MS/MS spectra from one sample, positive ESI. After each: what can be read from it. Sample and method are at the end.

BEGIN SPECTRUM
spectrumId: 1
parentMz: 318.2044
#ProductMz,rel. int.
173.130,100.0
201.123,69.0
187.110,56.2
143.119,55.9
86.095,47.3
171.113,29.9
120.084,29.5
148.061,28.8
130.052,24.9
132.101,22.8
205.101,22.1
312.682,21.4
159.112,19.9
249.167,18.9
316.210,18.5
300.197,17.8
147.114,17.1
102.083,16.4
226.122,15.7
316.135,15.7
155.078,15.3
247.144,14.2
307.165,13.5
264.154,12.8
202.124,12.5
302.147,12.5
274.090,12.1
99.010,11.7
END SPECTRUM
C14H28N3O5+; most likely C14H27N3O5 as [M+H]+. No structure assigned. This scan alone may not settle the call. Confidence 0.74. RT = 137 s.
Peak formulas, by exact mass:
- 300.197 C14H26N3O4+ (loss of H2O)
- 247.144 C14H19N2O2+ (loss of H9NO3)
- 201.123 C9H17N2O3+
- 187.110 C8H15N2O3+
- 173.130 C8H17N2O2+
- 171.113 C8H15N2O2+
- 159.112 C7H15N2O2+
- 148.061 C5H10NO4+
- 147.114 C6H15N2O2+
- 143.119 C7H15N2O+
- 132.101 C6H14NO2+
- 130.052 C5H8NO3+
- 99.010 C4H3O3+
- 86.095 C5H12N+
Candidates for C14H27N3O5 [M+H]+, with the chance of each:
- Ser-Ile-Val, CCC(C)C(NC(=O)C(N)CO)C(=O)NC(C(=O)O)C(C)C (15%)
- Ser-Leu-Val, CC(C)CC(NC(=O)C(N)CO)C(=O)NC(C(=O)O)C(C)C (8%)
- Leu-Ser-Val, CC(C)CC(N)C(=O)NC(CO)C(=O)NC(C(=O)O)C(C)C (5%)
- Ile-Ser-Val, CCC(C)C(N)C(=O)NC(CO)C(=O)NC(C(=O)O)C(C)C (4%)
- something else (68%)

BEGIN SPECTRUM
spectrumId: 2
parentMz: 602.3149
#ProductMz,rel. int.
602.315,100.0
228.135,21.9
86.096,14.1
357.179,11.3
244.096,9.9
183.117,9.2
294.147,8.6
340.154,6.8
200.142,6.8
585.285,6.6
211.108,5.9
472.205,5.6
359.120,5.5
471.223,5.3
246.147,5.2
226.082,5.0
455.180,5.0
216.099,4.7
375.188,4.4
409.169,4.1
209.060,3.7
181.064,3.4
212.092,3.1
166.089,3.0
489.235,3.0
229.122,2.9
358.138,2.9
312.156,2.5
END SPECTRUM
C25H44N7O10+; most likely C25H43N7O10 as [M+H]+. No structure assigned. This scan alone may not settle the call. Confidence 0.92. RT = 139 s.
Peak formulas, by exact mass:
- 602.315 C25H44N7O10+ precursor
- 585.285 C25H41N6O10+ (loss of NH3)
- 472.205 C19H30N5O9+
- 455.180 C19H27N4O9+
- 340.154 C15H22N3O6+
- 228.135 C10H18N3O3+
- 211.108 C10H15N2O3+
- 183.117 C14H15+
- 181.064 C8H9N2O3+
- 166.089 C9H12NO2+
- 86.096 C5H12N+

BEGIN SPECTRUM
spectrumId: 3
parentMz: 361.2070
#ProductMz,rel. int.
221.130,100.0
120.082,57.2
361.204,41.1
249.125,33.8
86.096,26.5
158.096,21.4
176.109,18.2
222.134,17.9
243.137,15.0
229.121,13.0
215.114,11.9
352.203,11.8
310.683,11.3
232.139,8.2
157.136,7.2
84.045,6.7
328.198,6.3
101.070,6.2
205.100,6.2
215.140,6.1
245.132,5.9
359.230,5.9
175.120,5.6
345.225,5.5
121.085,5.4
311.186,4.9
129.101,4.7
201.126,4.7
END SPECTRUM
Fragments with one fitting formula: 157.136 C8H17N2O+, 101.070 C4H9N2O+, 86.096 C5H12N+. Possible markers: 86.096 (leucine or isoleucine immonium). No formula scored well. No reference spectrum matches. RT = 139 s

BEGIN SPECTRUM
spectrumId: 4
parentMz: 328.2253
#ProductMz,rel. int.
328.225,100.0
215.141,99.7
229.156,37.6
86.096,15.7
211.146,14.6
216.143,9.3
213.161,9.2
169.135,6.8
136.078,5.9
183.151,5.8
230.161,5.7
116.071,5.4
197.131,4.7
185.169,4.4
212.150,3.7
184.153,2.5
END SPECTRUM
[M+H]+ of C16H29N3O4; a weak lead is Ile-Pro-Val, CCC(C)C(N)C(=O)N1CCCC1C(=O)NC(C(=O)O)C(C)C or something close to it. Confidence 0.51. RT = 141 s.
Peak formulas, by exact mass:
- 328.225 C16H30N3O4+ precursor
- 229.156 C11H21N2O3+ (loss of C5H9NO)
- 215.141 C10H19N2O3+
- 213.161 C11H21N2O2+
- 211.146 C11H19N2O2+
- 197.131 C10H17N2O2+
- 183.151 C10H19N2O+
- 169.135 C9H17N2O+
- 136.078 C8H10NO+
- 116.071 C5H10NO2+
- 86.096 C5H12N+
Candidates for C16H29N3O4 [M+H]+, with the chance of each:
- Ile-Pro-Val, CCC(C)C(N)C(=O)N1CCCC1C(=O)NC(C(=O)O)C(C)C (14%)
- Leu-Pro-Val, CC(C)CC(N)C(=O)N1CCCC1C(=O)NC(C(=O)O)C(C)C (6%)
- Leu-Val-Pro, CC(C)CC(N)C(=O)NC(C(=O)N1CCCC1C(=O)O)C(C)C (3%)
- something else (77%)

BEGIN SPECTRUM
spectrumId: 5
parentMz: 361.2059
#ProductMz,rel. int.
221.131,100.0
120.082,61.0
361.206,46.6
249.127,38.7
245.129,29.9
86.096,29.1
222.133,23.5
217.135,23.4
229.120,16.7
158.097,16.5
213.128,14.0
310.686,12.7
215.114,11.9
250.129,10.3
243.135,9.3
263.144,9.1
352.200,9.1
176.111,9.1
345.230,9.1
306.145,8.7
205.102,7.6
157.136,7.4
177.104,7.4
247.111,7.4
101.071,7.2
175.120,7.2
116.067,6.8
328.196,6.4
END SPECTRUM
Tentative composition C15H29N4O6+. Another ion of the same compound would help confirm this. Confidence 0.53. RT = 142 s.
Peak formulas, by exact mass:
- 361.206 C15H29N4O6+ precursor
- 249.127 C13H17N2O3+
- 247.111 C13H15N2O3+
- 245.129 C14H17N2O2+
- 243.135 C11H19N2O4+
- 229.120 C10H17N2O4+
- 221.131 C12H17N2O2+
- 217.135 C13H17N2O+
- 215.114 C8H15N4O3+
- 177.104 C10H13N2O+
- 175.120 C6H15N4O2+
- 158.097 C11H12N+
- 157.136 C8H17N2O+
- 120.082 C8H10N+
- 101.071 C4H9N2O+
- 86.096 C5H12N+

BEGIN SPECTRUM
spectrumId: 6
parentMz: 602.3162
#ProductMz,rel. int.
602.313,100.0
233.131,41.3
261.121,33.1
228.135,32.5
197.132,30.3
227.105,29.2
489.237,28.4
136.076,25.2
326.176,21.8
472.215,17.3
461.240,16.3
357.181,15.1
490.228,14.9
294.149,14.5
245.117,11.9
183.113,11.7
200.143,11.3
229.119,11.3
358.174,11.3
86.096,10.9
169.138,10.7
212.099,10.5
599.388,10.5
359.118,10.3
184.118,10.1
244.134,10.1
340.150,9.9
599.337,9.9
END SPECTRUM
C25H44N7O10+; most likely C25H43N7O10 as [M+H]+. No structure assigned. This scan alone may not settle the call. Confidence 0.92. RT = 143 s.
Peak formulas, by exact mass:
- 602.313 C25H44N7O10+ precursor
- 359.118 C8H19N6O10+
- 261.121 C9H17N4O5+
- 233.131 C13H17N2O2+
- 228.135 C10H18N3O3+
- 183.113 C9H15N2O2+
- 136.076 C8H10NO+
- 86.096 C5H12N+

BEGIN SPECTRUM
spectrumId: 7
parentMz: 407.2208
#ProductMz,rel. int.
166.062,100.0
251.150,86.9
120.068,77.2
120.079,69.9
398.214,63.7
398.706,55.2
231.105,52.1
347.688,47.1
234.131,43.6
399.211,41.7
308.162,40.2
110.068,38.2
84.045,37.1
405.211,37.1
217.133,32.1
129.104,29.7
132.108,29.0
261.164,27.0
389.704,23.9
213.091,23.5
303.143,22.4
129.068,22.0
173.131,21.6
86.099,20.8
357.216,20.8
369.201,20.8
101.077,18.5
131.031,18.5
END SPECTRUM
Precursor loses C6H10O4 to 261.164. Fragments with one fitting formula: 86.099 C5H12N+. Possible markers: 86.099 (leucine or isoleucine immonium). No formula scored well. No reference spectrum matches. RT = 143 s

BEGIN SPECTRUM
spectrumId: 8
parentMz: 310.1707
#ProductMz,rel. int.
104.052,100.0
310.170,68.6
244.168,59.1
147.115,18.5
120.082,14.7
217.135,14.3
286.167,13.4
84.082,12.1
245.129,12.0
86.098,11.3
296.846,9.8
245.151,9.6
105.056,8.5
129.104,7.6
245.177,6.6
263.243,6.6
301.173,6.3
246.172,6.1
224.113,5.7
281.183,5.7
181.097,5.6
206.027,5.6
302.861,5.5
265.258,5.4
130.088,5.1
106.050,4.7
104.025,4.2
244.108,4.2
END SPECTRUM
Fragments with one fitting formula: 86.098 C5H12N+, 84.082 C5H10N+. No formula scored well. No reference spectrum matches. RT = 143 s

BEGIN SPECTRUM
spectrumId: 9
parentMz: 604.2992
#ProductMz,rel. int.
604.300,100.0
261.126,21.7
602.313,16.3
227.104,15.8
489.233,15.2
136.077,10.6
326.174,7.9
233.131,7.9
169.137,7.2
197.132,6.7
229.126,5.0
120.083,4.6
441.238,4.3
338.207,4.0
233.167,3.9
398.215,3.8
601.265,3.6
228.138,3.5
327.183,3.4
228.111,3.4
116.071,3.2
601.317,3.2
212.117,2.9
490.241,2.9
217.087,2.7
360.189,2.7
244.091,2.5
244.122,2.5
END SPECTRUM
C29H42N5O9+; most likely C29H41N5O9 as [M+H]+. No structure assigned. Confidence 0.75. RT = 144 s.
Peak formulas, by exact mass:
- 604.300 C29H42N5O9+ precursor
- 489.233 C24H33N4O7+
- 360.189 C14H26N5O6+
- 233.167 C14H21N2O+
- 229.126 C15H17O2+
- 227.104 C10H15N2O4+
- 217.087 C13H13O3+
- 136.077 C8H10NO+
- 120.083 C8H10N+
- 116.071 C5H10NO2+
Candidates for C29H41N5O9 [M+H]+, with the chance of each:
- beta-casochemotide-1, CC(C)C(NC(=O)C1CCCN1C(=O)C(N)Cc1ccc(O)cc1)C(=O)NC(CCC(=O)O)C(=O)N1CCCC1C(=O)O (38%)
- something else (62%)

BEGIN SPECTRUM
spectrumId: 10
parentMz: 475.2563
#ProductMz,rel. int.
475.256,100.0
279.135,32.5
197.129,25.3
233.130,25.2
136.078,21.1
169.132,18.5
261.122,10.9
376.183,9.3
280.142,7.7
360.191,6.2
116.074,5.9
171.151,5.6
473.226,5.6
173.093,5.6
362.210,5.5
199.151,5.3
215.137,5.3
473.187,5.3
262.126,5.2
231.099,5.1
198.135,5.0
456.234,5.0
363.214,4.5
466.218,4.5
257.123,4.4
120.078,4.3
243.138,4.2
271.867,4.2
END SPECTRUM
C24H35N4O6+; most likely C24H34N4O6 as [M+H]+. No structure assigned. Likely class: Polypeptides. This scan alone may not settle the call. Confidence 0.93. RT = 145 s.
Peak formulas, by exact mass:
- 475.256 C24H35N4O6+ precursor
- 362.210 C19H28N3O4+
- 360.191 C19H26N3O4+
- 257.123 C10H17N4O4+
- 233.130 C13H17N2O2+
- 231.099 C9H15N2O5+
- 199.151 C15H19+
- 197.129 C10H17N2O2+
- 173.093 C7H13N2O3+
- 171.151 C9H19N2O+
- 136.078 C8H10NO+
- 120.078 C3H10N3O2+
Candidates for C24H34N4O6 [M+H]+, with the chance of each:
- CC(C)C(N)C(=O)N1CCCC1C(=O)NC(Cc1ccc(O)cc1)C(=O)N1CCCC1C(=O)O (in silico) (20%)
- something else (80%)

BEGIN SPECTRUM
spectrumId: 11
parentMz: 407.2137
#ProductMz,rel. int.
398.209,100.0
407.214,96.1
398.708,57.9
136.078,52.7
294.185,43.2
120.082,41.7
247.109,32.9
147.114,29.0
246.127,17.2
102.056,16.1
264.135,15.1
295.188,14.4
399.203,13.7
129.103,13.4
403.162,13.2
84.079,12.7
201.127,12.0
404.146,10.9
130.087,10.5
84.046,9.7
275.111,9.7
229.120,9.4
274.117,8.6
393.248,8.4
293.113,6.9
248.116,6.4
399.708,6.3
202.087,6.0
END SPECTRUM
Fragments with one fitting formula: 102.056 C4H8NO2+, 84.079 C5H10N+, 84.046 C4H6NO+. No formula scored well. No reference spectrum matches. RT = 146 s

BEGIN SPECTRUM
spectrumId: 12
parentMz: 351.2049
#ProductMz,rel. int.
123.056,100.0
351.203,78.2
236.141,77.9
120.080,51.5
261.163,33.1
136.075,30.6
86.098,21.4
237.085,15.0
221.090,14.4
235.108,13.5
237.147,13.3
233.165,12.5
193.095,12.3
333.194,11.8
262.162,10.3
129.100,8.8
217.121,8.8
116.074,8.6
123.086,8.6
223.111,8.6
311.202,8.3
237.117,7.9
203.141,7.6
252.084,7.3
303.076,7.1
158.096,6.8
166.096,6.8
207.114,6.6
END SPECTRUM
C17H27N4O4+; most likely C17H26N4O4 as [M+H]+. No structure assigned. This scan alone may not settle the call. Confidence 0.73. RT = 146 s.
Peak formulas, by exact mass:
- 351.203 C17H27N4O4+ precursor
- 333.194 C17H25N4O3+ (loss of H2O)
- 311.202 C16H27N2O4+ (loss of CN2)
- 261.163 C15H21N2O2+ (loss of C2H6N2O2)
- 237.117 C14H13N4+
- 236.141 C12H18N3O2+
- 235.108 C12H15N2O3+
- 217.121 C9H17N2O4+
- 207.114 C11H15N2O2+
- 203.141 C9H19N2O3+
- 193.095 C5H13N4O4+
- 123.056 C6H7N2O+
- 120.080 C8H10N+
- 86.098 C5H12N+

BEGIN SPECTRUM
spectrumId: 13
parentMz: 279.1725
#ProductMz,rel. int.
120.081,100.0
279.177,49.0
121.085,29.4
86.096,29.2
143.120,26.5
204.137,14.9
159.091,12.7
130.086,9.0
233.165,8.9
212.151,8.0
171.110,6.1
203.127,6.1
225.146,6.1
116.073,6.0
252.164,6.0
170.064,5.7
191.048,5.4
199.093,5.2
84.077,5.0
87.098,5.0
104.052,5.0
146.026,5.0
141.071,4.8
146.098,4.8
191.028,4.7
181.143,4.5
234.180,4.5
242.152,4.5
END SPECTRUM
[M+H]+ of C15H22N2O3; a weak lead is H-Phe-Leu-OH, CC(C)CC(NC(=O)C(N)Cc1ccccc1)C(=O)O or something close to it. Confidence 0.58. RT = 146 s.
Peak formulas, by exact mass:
- 252.164 C14H22NO3+ (loss of HCN)
- 233.165 C14H21N2O+ (loss of CH2O2)
- 204.137 C13H18NO+ (loss of C2H5NO2)
- 159.091 C10H11N2+
- 146.098 C10H12N+
- 143.120 C7H15N2O+
- 141.071 C11H9+
- 130.086 C6H12NO2+
- 120.081 C8H10N+
- 116.073 C5H10NO2+
- 86.096 C5H12N+

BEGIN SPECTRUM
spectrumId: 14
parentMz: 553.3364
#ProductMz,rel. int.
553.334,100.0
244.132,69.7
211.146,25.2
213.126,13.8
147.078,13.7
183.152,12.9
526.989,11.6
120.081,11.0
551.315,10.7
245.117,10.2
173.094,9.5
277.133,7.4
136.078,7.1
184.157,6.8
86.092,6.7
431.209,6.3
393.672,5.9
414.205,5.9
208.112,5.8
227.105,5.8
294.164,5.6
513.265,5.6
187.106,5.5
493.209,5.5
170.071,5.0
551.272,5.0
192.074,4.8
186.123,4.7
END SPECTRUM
C26H45N6O7+; most likely C26H44N6O7 as [M+H]+. No structure assigned. This scan alone may not settle the call. Confidence 0.79. RT = 146 s.
Peak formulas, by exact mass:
- 553.334 C26H45N6O7+ precursor
- 414.205 C17H28N5O7+
- 294.164 C18H20N3O+
- 244.132 C10H18N3O4+
- 213.126 C10H17N2O3+
- 211.146 C11H19N2O2+
- 208.112 C15H14N+
- 184.157 C8H18N5+
- 183.152 C10H19N2O+
- 173.094 C7H13N2O3+
- 170.071 C10H8N3+
- 147.078 C5H11N2O3+
- 136.078 C8H10NO+
- 120.081 C8H10N+
Candidates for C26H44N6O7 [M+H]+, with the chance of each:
- CC(C)CC(N)C(=O)N1CCCC1C(=O)NC(C(=O)N1CCCC1C(=O)NC(CCC(N)=O)C(=O)O)C(C)C (38%)
- CCC(C)C(N)C(=O)N1CCCC1C(=O)NC(C(=O)N1CCCC1C(=O)NC(CCC(N)=O)C(=O)O)C(C)C (in silico) (5%)
- something else (57%)

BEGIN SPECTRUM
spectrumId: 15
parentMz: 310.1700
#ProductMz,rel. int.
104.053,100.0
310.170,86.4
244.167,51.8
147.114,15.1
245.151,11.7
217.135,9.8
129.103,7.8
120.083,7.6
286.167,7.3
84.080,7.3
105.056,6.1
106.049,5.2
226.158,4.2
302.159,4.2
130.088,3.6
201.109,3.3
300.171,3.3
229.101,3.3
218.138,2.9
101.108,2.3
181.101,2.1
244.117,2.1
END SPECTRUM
Fragments with one fitting formula: 106.049 C3H8NO3+, 84.080 C5H10N+. No formula scored well. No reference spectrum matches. RT = 147 s

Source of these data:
Species: Mus musculus
Instrument: maXis
Preparation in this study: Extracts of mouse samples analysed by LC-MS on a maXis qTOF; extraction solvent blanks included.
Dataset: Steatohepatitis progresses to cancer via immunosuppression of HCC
